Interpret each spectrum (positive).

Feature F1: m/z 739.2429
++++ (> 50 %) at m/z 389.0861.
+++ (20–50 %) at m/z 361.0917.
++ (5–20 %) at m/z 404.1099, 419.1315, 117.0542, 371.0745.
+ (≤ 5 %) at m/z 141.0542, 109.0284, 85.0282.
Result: [M+H]+ of C34H42O18; a weak lead is COC(=O)CC(C)(O)CC(=O)OCC1OC(Oc2c(-c3ccc(OC)c(OC)c3)oc3c(OC)c(OC)c(OC)c(OC)c3c2=O)C(O)C(O)C1O or something close to it.
Structure candidates for C34H42O18 [M+H]+, most likely first: COC(=O)CC(C)(O)CC(=O)OCC1OC(Oc2c(-c3ccc(OC)c(OC)c3)oc3c(OC)c(OC)c(OC)c(OC)c3c2=O)C(O)C(O)C1O: 0.24 | COC(=O)CC(C)(O)CC(=O)OC1C(CO)OC(Oc2c(-c3ccc(OC)c(OC)c3)oc3c(OC)c(OC)c(OC)c(OC)c3c2=O)C(O)C1O: 0.09 | something else: 0.67
Peaks: 117.0542 = C5H9O3+ | 141.0542 = C7H9O3+ | 361.0917 = C18H17O8+ | 389.0861 = C19H17O9+ | 404.1099 = C20H20O9+•

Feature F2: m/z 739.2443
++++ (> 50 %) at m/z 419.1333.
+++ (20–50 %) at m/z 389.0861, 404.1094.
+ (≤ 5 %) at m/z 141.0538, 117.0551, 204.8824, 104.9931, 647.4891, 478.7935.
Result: [M+H]+ of C34H42O18; a weak lead is COC(=O)CC(C)(O)CC(=O)OCC1OC(Oc2c(-c3ccc(OC)c(OC)c3)oc3c(OC)c(OC)c(OC)c(OC)c3c2=O)C(O)C(O)C1O or something close to it.
Structure candidates for C34H42O18 [M+H]+, most likely first: COC(=O)CC(C)(O)CC(=O)OCC1OC(Oc2c(-c3ccc(OC)c(OC)c3)oc3c(OC)c(OC)c(OC)c(OC)c3c2=O)C(O)C(O)C1O: 0.24 | COC(=O)CC(C)(O)CC(=O)OC1C(CO)OC(Oc2c(-c3ccc(OC)c(OC)c3)oc3c(OC)c(OC)c(OC)c(OC)c3c2=O)C(O)C1O: 0.09 | something else: 0.67
Peaks: 117.0551 = C5H9O3+ | 141.0538 = C7H9O3+ | 389.0861 = C19H17O9+ | 404.1094 = C20H20O9+• | 419.1333 = C21H23O9+

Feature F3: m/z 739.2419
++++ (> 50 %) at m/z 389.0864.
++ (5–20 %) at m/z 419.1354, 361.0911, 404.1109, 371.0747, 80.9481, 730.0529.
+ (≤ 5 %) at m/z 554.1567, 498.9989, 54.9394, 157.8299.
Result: [M+H]+ of C34H42O18; a weak lead is COC(=O)CC(C)(O)CC(=O)OCC1OC(Oc2c(-c3ccc(OC)c(OC)c3)oc3c(OC)c(OC)c(OC)c(OC)c3c2=O)C(O)C(O)C1O or something close to it.
Structure candidates for C34H42O18 [M+H]+, most likely first: COC(=O)CC(C)(O)CC(=O)OCC1OC(Oc2c(-c3ccc(OC)c(OC)c3)oc3c(OC)c(OC)c(OC)c(OC)c3c2=O)C(O)C(O)C1O: 0.24 | COC(=O)CC(C)(O)CC(=O)OC1C(CO)OC(Oc2c(-c3ccc(OC)c(OC)c3)oc3c(OC)c(OC)c(OC)c(OC)c3c2=O)C(O)C1O: 0.09 | something else: 0.67
Peaks: 361.0911 = C18H17O8+ | 389.0864 = C19H17O9+

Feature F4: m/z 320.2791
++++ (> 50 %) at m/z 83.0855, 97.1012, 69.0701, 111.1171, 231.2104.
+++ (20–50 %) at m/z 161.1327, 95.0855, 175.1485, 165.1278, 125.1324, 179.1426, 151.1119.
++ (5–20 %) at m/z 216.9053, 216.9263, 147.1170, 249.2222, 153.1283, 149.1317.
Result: C17H38NO4+; most likely C17H34O4 as [M+NH4]+. No structure assigned.
Structure candidates for C17H34O4 [M+NH4]+, most likely first: 10,17-dihydroxyheptadecanoic acid, O=C(O)CCCCCCCCC(O)CCCCCCCO: 0.07 | 9,17-dihydroxyheptadecanoic acid, O=C(O)CCCCCCCC(O)CCCCCCCCO: 0.06 | O=C(O)CCCCCCCCCC(O)CCCCCCO (in silico): 0.05 | something else: 0.82
Peaks: 69.0701 = C5H9+ | 83.0855 = C6H11+ | 95.0855 = C7H11+ | 97.1012 = C7H13+ | 111.1171 = C8H15+ | 125.1324 = C9H17+ | 147.1170 = C11H15+ | 149.1317 = C11H17+ | 151.1119 = C10H15O+ | 153.1283 = C10H17O+ | 161.1327 = C12H17+ | 165.1278 = C11H17O+ | 175.1485 = C13H19+ | 231.2104 = C17H27+ (H11NO4 lost) | 249.2222 = C17H29O+ (H9NO3 lost)

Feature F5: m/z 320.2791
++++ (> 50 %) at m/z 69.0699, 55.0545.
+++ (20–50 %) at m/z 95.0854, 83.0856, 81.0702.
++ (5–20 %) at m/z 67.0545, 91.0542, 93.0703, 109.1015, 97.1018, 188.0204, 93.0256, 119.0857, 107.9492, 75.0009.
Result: C17H38NO4+; most likely C17H34O4 as [M+NH4]+. No structure assigned.
Structure candidates for C17H34O4 [M+NH4]+, most likely first: 9,17-dihydroxyheptadecanoic acid, O=C(O)CCCCCCCC(O)CCCCCCCCO: 0.28 | 10,17-dihydroxyheptadecanoic acid, O=C(O)CCCCCCCCC(O)CCCCCCCO: 0.07 | 8,17-dihydroxyheptadecanoic acid, O=C(O)CCCCCCC(O)CCCCCCCCCO: 0.05 | 3,17-dihydroxymargaric acid, O=C(O)CC(O)CCCCCCCCCCCCCCO: 0.05 | something else: 0.55
Peaks: 55.0545 = C4H7+ | 67.0545 = C5H7+ | 69.0699 = C5H9+ | 81.0702 = C6H9+ | 83.0856 = C6H11+ | 91.0542 = C7H7+ | 93.0703 = C7H9+ | 95.0854 = C7H11+ | 97.1018 = C7H13+ | 109.1015 = C8H13+ | 119.0857 = C9H11+

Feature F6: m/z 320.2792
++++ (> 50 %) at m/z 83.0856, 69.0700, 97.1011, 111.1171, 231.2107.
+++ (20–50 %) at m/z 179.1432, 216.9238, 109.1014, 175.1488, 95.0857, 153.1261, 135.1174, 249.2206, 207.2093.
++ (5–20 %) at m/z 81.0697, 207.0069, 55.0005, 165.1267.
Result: C17H38NO4+; most likely C17H34O4 as [M+NH4]+. No structure assigned.
Structure candidates for C17H34O4 [M+NH4]+, most likely first: 10,17-dihydroxyheptadecanoic acid, O=C(O)CCCCCCCCC(O)CCCCCCCO: 0.07 | 9,17-dihydroxyheptadecanoic acid, O=C(O)CCCCCCCC(O)CCCCCCCCO: 0.06 | O=C(O)CCCCCCCCCC(O)CCCCCCO (in silico): 0.05 | something else: 0.82
Peaks: 69.0700 = C5H9+ | 81.0697 = C6H9+ | 83.0856 = C6H11+ | 95.0857 = C7H11+ | 97.1011 = C7H13+ | 109.1014 = C8H13+ | 111.1171 = C8H15+ | 135.1174 = C10H15+ | 165.1267 = C11H17O+ | 175.1488 = C13H19+ | 231.2107 = C17H27+ (H11NO4 lost) | 249.2206 = C17H29O+ (H9NO3 lost)

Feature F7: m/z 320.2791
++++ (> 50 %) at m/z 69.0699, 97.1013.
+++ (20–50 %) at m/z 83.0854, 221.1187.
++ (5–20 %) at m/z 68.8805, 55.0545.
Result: C17H38NO4+; most likely C17H34O4 as [M+NH4]+. No structure assigned. A better scan would help confirm this.
Structure candidates for C17H34O4 [M+NH4]+, most likely first: 9,17-dihydroxyheptadecanoic acid, O=C(O)CCCCCCCC(O)CCCCCCCCO: 0.22 | 10,17-dihydroxyheptadecanoic acid, O=C(O)CCCCCCCCC(O)CCCCCCCO: 0.05 | 8,17-dihydroxyheptadecanoic acid, O=C(O)CCCCCCC(O)CCCCCCCCCO: 0.04 | 3,17-dihydroxymargaric acid, O=C(O)CC(O)CCCCCCCCCCCCCCO: 0.04 | something else: 0.65
Peaks: 55.0545 = C4H7+ | 69.0699 = C5H9+ | 83.0854 = C6H11+ | 97.1013 = C7H13+

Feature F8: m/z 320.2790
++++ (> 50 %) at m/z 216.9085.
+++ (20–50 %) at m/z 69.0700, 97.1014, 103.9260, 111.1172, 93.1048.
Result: Ion formula C17H38NO4+; adduct and structure open. A better scan would help confirm this. Much of the strong signal is not assigned to this ion.

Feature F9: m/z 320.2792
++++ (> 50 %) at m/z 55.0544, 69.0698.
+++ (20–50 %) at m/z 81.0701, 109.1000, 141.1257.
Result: Tentative composition C17H38NO4+.
Structure candidates for C17H34O4 [M+NH4]+, most likely first: 2-[2-(2-undec-10-enoxyethoxy)ethoxy]ethanol, C=CCCCCCCCCCOCCOCCOCCO: 0.07 | methyl 9,16-dihydroxyhexadecanoate, COC(=O)CCCCCCCC(O)CCCCCCCO: 0.04 | methyl 10,16-dihydroxyhexadecanoate, COC(=O)CCCCCCCCC(O)CCCCCCO: 0.04 | something else: 0.85
Peaks: 55.0544 = C4H7+ | 69.0698 = C5H9+ | 81.0701 = C6H9+

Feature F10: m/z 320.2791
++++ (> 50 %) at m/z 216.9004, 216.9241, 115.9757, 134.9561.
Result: Tentative composition C17H38NO4+. A better scan would help confirm this. Much of the strong signal is not assigned to this ion.

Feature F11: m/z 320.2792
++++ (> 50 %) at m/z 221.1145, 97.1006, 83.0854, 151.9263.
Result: Ion formula C17H38NO4+; adduct and structure open. A better scan would help confirm this. Much of the strong signal is not assigned to this ion.

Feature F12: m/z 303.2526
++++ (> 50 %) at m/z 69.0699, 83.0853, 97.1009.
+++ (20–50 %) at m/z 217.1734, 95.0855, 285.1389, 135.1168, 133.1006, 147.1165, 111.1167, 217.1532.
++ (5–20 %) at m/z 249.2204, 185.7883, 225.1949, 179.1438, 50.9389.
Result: C17H35O4+; most likely C17H34O4 as [M+H]+. No structure assigned. A better scan would help confirm this.
Structure candidates for C17H34O4 [M+H]+, most likely first: 9,17-dihydroxyheptadecanoic acid, O=C(O)CCCCCCCC(O)CCCCCCCCO: 0.05 | methyl 8,16-dihydroxyhexadecanoate, COC(=O)CCCCCCC(O)CCCCCCCCO: 0.05 | methyl 10,16-dihydroxyhexadecanoate, COC(=O)CCCCCCCCC(O)CCCCCCO: 0.04 | methyl 9,16-dihydroxyhexadecanoate, COC(=O)CCCCCCCC(O)CCCCCCCO: 0.03 | something else: 0.83
Peaks: 69.0699 = C5H9+ | 83.0853 = C6H11+ | 95.0855 = C7H11+ | 97.1009 = C7H13+ | 111.1167 = C8H15+ | 133.1006 = C10H13+ | 135.1168 = C10H15+ | 147.1165 = C11H15+ | 249.2204 = C17H29O+ (3 H2O lost)

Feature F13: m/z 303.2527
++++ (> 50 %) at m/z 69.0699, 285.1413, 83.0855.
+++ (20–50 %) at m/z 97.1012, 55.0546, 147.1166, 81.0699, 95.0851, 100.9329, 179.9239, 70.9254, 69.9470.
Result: C17H35O4+; most likely C17H34O4 as [M+H]+. No structure assigned. A better scan would help confirm this.
Structure candidates for C17H34O4 [M+H]+, most likely first: 9,17-dihydroxyheptadecanoic acid, O=C(O)CCCCCCCC(O)CCCCCCCCO: 0.05 | methyl 8,16-dihydroxyhexadecanoate, COC(=O)CCCCCCC(O)CCCCCCCCO: 0.05 | methyl 10,16-dihydroxyhexadecanoate, COC(=O)CCCCCCCCC(O)CCCCCCO: 0.04 | methyl 9,16-dihydroxyhexadecanoate, COC(=O)CCCCCCCC(O)CCCCCCCO: 0.03 | something else: 0.83
Peaks: 55.0546 = C4H7+ | 69.0699 = C5H9+ | 81.0699 = C6H9+ | 83.0855 = C6H11+ | 95.0851 = C7H11+ | 97.1012 = C7H13+ | 147.1166 = C11H15+

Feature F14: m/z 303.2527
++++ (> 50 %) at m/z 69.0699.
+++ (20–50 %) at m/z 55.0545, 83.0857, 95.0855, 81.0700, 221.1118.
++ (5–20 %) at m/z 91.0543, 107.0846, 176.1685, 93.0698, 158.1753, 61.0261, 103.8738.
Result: C17H35O4+; most likely C17H34O4 as [M+H]+. No structure assigned. A better scan would help confirm this.
Structure candidates for C17H34O4 [M+H]+, most likely first: 9,17-dihydroxyheptadecanoic acid, O=C(O)CCCCCCCC(O)CCCCCCCCO: 0.05 | methyl 8,16-dihydroxyhexadecanoate, COC(=O)CCCCCCC(O)CCCCCCCCO: 0.05 | methyl 10,16-dihydroxyhexadecanoate, COC(=O)CCCCCCCCC(O)CCCCCCO: 0.04 | methyl 9,16-dihydroxyhexadecanoate, COC(=O)CCCCCCCC(O)CCCCCCCO: 0.03 | something else: 0.83
Peaks: 55.0545 = C4H7+ | 69.0699 = C5H9+ | 81.0700 = C6H9+ | 83.0857 = C6H11+ | 91.0543 = C7H7+ | 93.0698 = C7H9+ | 95.0855 = C7H11+ | 107.0846 = C8H11+

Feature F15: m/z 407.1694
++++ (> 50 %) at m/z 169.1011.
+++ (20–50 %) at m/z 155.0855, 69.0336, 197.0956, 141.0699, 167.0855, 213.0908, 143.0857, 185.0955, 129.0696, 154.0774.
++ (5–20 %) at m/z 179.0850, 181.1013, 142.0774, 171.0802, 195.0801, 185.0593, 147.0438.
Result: C21H27O8+; most likely C21H26O8 as [M+H]+. No structure assigned.
Peaks: 69.0336 = C4H5O+ | 129.0696 = C10H9+ | 141.0699 = C11H9+ | 142.0774 = C11H10+• | 143.0857 = C11H11+ | 147.0438 = C9H7O2+ | 154.0774 = C12H10+• | 155.0855 = C12H11+ | 167.0855 = C13H11+ | 169.1011 = C13H13+ | 171.0802 = C12H11O+ | 179.0850 = C14H11+ | 181.1013 = C14H13+ | 185.0593 = C12H9O2+ | 185.0955 = C13H13O+ | 195.0801 = C14H11O+ | 197.0956 = C14H13O+ | 213.0908 = C14H13O2+

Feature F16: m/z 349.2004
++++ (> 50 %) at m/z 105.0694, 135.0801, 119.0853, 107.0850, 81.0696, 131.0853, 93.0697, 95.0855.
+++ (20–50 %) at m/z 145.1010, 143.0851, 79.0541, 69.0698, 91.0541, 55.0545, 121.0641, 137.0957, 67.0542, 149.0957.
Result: C20H29O5+; most likely C20H28O5 as [M+H]+. No structure assigned. Class: Prenol lipids.
Peaks: 55.0545 = C4H7+ | 67.0542 = C5H7+ | 69.0698 = C5H9+ | 79.0541 = C6H7+ | 81.0696 = C6H9+ | 91.0541 = C7H7+ | 93.0697 = C7H9+ | 95.0855 = C7H11+ | 105.0694 = C8H9+ | 107.0850 = C8H11+ | 119.0853 = C9H11+ | 121.0641 = C8H9O+ | 131.0853 = C10H11+ | 135.0801 = C9H11O+ | 137.0957 = C9H13O+ | 143.0851 = C11H11+ | 145.1010 = C11H13+ | 149.0957 = C10H13O+

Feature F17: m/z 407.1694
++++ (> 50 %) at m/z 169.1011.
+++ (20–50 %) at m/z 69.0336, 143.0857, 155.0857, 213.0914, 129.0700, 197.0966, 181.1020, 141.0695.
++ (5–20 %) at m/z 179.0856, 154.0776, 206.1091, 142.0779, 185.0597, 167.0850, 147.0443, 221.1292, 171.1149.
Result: C21H27O8+; most likely C21H26O8 as [M+H]+. No structure assigned.
Peaks: 69.0336 = C4H5O+ | 129.0700 = C10H9+ | 141.0695 = C11H9+ | 142.0779 = C11H10+• | 143.0857 = C11H11+ | 147.0443 = C9H7O2+ | 154.0776 = C12H10+• | 155.0857 = C12H11+ | 167.0850 = C13H11+ | 169.1011 = C13H13+ | 179.0856 = C14H11+ | 181.1020 = C14H13+ | 185.0597 = C12H9O2+ | 197.0966 = C14H13O+ | 206.1091 = C16H14+• | 213.0914 = C14H13O2+

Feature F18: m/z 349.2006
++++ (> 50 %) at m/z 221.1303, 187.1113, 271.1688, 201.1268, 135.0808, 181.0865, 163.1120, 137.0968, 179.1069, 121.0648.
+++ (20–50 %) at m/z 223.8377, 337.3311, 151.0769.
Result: Tentative composition C20H29O5+.
Peaks: 121.0648 = C8H9O+ | 135.0808 = C9H11O+ | 137.0968 = C9H13O+ | 163.1120 = C11H15O+ | 179.1069 = C11H15O2+ | 181.0865 = C10H13O3+ | 187.1113 = C13H15O+ | 201.1268 = C14H17O+ | 271.1688 = C18H23O2+ (C2H6O3 lost)

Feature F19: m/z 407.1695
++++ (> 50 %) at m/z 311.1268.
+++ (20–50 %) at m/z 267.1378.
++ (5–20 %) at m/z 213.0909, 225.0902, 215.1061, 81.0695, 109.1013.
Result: C21H27O8+; most likely C21H26O8 as [M+H]+. No structure assigned.

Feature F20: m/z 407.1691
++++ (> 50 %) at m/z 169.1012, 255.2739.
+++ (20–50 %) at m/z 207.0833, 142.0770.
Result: C21H27O8+; most likely C21H26O8 as [M+H]+. No structure assigned. A better scan would help confirm this.
Structure candidates for C21H26O8 [M+H]+, most likely first: COC1C2=C(C(=O)C3(O)OCC(C)C3(O)C2=O)C23CCCC(C)(C)C2C1OC3=O: 0.11 | something else: 0.89
Peaks: 142.0770 = C11H10+• | 169.1012 = C13H13+

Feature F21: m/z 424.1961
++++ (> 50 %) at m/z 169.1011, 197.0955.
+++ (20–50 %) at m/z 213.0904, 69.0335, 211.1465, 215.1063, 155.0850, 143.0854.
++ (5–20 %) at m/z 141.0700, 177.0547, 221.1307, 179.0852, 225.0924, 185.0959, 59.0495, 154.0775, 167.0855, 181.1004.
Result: C21H30NO8+; most likely C21H26O8 as [M+NH4]+. No structure assigned.
Peaks: 59.0495 = C3H7O+ | 69.0335 = C4H5O+ | 141.0700 = C11H9+ | 143.0854 = C11H11+ | 154.0775 = C12H10+• | 155.0850 = C12H11+ | 167.0855 = C13H11+ | 169.1011 = C13H13+ | 177.0547 = C10H9O3+ | 179.0852 = C14H11+ | 181.1004 = C14H13+ | 185.0959 = C13H13O+ | 197.0955 = C14H13O+ | 213.0904 = C14H13O2+ | 215.1063 = C14H15O2+

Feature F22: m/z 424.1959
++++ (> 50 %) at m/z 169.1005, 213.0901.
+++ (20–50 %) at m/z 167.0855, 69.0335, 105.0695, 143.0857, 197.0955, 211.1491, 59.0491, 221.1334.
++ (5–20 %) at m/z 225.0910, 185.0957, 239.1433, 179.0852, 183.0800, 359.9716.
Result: C21H30NO8+; most likely C21H26O8 as [M+NH4]+. No structure assigned. A better scan would help confirm this.
Peaks: 59.0491 = C3H7O+ | 69.0335 = C4H5O+ | 105.0695 = C8H9+ | 143.0857 = C11H11+ | 167.0855 = C13H11+ | 169.1005 = C13H13+ | 179.0852 = C14H11+ | 183.0800 = C13H11O+ | 185.0957 = C13H13O+ | 197.0955 = C14H13O+ | 211.1491 = C16H19+ | 213.0901 = C14H13O2+ | 221.1334 = C17H17+ | 225.0910 = C15H13O2+ | 239.1433 = C17H19O+

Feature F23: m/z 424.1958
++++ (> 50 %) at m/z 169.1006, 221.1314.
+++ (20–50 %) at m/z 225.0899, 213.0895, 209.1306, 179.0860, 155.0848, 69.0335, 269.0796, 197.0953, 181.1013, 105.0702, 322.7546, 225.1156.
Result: Ion formula C21H30NO8+; adduct and structure open. A better scan would help confirm this.
Peaks: 69.0335 = C4H5O+ | 105.0702 = C8H9+ | 155.0848 = C12H11+ | 169.1006 = C13H13+ | 179.0860 = C14H11+ | 181.1013 = C14H13+ | 197.0953 = C14H13O+ | 225.1156 = C15H15NO+•

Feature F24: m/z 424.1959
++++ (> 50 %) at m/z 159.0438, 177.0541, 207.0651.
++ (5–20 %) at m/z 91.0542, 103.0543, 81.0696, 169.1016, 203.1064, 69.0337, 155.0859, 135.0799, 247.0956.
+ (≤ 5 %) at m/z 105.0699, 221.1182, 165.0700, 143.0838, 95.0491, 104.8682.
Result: Tentative composition C21H30NO8+.
Peaks: 69.0337 = C4H5O+ | 81.0696 = C6H9+ | 91.0542 = C7H7+ | 95.0491 = C6H7O+ | 103.0543 = C8H7+ | 105.0699 = C8H9+ | 135.0799 = C9H11O+ | 155.0859 = C12H11+ | 159.0438 = C10H7O2+ | 165.0700 = C13H9+ | 169.1016 = C13H13+ | 177.0541 = C10H9O3+ | 203.1064 = C13H15O2+ | 207.0651 = C11H11O4+ | 221.1182 = C13H17O3+ | 247.0956 = C14H15O4+

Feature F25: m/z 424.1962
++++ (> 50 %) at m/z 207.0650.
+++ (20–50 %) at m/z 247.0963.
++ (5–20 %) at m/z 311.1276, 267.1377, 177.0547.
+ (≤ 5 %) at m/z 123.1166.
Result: Tentative composition C21H30NO8+. A better scan would help confirm this.
Peaks: 177.0547 = C10H9O3+ | 207.0650 = C11H11O4+ | 247.0963 = C14H15O4+ | 267.1377 = C18H19O2+ | 311.1276 = C19H19O4+
